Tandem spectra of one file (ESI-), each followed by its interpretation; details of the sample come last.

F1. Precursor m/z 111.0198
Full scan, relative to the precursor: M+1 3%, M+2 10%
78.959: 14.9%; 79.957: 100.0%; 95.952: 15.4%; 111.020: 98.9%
Reads as inorganic or metal-containing ion. It comes off at 10.9 min. CE 35.

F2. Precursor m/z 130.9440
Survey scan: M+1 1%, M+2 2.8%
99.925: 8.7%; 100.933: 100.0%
Reads as inorganic or metal-containing ion. It comes off at 10.9 min. CE 35.

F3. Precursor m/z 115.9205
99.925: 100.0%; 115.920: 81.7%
Reads as inorganic or metal-containing ion. A better scan would help confirm this. It comes off at 10.9 min. CE 35.

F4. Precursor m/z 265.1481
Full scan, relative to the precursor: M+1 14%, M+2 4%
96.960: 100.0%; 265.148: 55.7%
[M-H]- of C12H26O4S; probably Dodecyl sulfate, CCCCCCCCCCCCOS(=O)(=O)O or a near isomer. Likely class: Organic sulfuric acids and derivatives. It comes off at 10.9 min. CE 35.
Peak assignments: m/z 96.960 HO4S-; m/z 265.148 precursor
Structure candidates for C12H26O4S [M-H]-, most likely first: Dodecyl sulfate, CCCCCCCCCCCCOS(=O)(=O)O: 0.71; none of these: 0.29

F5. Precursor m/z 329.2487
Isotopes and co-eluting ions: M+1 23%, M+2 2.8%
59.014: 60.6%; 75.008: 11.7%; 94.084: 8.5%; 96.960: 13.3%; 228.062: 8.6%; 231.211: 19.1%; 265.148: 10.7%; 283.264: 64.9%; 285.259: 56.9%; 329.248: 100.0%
Ion formula C22H33O2-; adduct and structure open. Likely class: Fatty Acyls. It comes off at 10.9 min. CE 35.
Peak assignments: m/z 59.014 C2H3O2-; m/z 231.211 C17H27- (C5H6O2 lost); m/z 285.259 C21H33- (CO2 lost); m/z 329.248 precursor

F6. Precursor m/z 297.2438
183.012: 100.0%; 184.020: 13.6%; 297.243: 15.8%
Likely formula C18H34O3 ([M-H]-, ion C18H33O3-). The spectrum may be mixed. It comes off at 10.9 min. CE 35.

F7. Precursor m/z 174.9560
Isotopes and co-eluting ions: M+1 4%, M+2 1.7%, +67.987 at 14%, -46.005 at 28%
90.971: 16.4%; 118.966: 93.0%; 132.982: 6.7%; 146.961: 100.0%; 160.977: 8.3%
Probably not a sample metabolite as such: calcium adduct ion, CaC3H3O6-. It comes off at 10.9 min. CE 35.

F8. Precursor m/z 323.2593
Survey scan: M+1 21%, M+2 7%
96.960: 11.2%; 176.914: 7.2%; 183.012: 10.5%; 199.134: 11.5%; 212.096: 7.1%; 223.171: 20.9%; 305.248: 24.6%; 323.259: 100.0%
Tentatively the lipid FA 20:2;O (C20H36O3, [M-H]-). It comes off at 10.9 min. CE 35.
Peak assignments: m/z 199.134 C11H19O3-; m/z 223.171 C14H23O2-; m/z 305.248 C20H33O2- (H2O lost); m/z 323.259 precursor

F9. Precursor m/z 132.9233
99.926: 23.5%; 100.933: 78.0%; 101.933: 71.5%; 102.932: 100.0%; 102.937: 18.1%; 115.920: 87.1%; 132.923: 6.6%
Reads as inorganic or metal-containing ion. It comes off at 10.9 min. CE 35.

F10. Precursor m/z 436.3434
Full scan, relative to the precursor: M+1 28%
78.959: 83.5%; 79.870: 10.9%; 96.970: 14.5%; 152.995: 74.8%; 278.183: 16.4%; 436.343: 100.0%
Ion formula C26H46NO4-; adduct and structure open. A better scan would help confirm this. Some main peaks are unassigned, so the spectrum may be mixed. It comes off at 10.9 min. CE 35.

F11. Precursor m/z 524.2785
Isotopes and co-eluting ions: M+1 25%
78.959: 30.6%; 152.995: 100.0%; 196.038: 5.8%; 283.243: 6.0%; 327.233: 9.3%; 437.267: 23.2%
Likely formula C27H44NO7P ([M-H]-, ion C27H43NO7P-). Likely class: Glycerophospholipids. It comes off at 10.9 min. CE 35.
Peak assignments: m/z 78.959 O3P-; m/z 152.995 C3H6O5P-; m/z 196.038 C5H11NO5P-; m/z 283.243 C21H31-; m/z 327.233 C22H31O2-

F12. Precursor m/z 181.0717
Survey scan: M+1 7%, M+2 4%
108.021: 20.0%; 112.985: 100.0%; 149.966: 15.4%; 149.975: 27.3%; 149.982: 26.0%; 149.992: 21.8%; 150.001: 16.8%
Best ion formula, uncertain: C6H13O6-. A better scan would help confirm this. Some main peaks are unassigned, so the spectrum may be mixed. It comes off at 10.9 min. CE 35.

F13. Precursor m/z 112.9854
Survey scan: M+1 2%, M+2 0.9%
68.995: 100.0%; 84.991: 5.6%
Best ion formula, uncertain: C2F3O2-. It comes off at 11.0 min. CE 35.
Peak assignments: m/z 68.995 CF3- (CO2 lost); m/z 84.991 CF3O- (CO lost)
Structure candidates for C2HF3O2 [M-H]-, most likely first: Trifluoroacetic acid, O=C(O)C(F)(F)F: 0.49; none of these: 0.51

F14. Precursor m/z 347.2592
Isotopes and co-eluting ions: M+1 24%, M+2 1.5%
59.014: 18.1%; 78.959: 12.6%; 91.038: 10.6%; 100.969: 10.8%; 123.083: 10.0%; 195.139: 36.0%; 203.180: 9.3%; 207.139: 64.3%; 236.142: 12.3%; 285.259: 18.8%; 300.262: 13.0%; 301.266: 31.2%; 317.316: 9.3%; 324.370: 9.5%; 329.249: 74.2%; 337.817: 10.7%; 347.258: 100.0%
Likely formula C22H36O3 ([M-H]-, ion C22H35O3-). Likely class: Fatty Acyls. It comes off at 11.0 min. CE 35.
Peak assignments: m/z 59.014 C2H3O2-; m/z 195.139 C12H19O2-; m/z 203.180 C15H23-; m/z 207.139 C13H19O2-; m/z 236.142 C14H20O3-•; m/z 285.259 C21H33- (CH2O3 lost); m/z 329.249 C22H33O2- (H2O lost); m/z 347.258 precursor

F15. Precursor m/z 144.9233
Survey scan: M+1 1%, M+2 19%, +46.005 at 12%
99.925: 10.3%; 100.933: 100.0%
Reads as inorganic or metal-containing ion. It comes off at 11.0 min. CE 35.

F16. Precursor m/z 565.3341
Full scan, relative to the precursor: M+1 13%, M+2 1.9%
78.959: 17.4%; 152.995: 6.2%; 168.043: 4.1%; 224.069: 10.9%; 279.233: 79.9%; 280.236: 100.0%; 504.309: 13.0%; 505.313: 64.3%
Ion formula C27H51NO9P-; adduct and structure open. The selected precursor is its M+1 isotope peak. It comes off at 11.0 min. CE 35.

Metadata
Source: Homo sapiens
Instrument: Thermo Fusion Tribrid Orbitrap
Study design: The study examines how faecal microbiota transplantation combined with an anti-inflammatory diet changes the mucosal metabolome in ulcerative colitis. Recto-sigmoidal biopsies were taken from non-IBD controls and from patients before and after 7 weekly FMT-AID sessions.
Run details: material: colon biopsy; clinical group: ulcerative colitis; treatment: before FMT-AID; chromatography: Reversed phase; ACQUITY UPLC CSH C18 (100 x 1 mm, 1.7 um); sample source: Biopsy
Study: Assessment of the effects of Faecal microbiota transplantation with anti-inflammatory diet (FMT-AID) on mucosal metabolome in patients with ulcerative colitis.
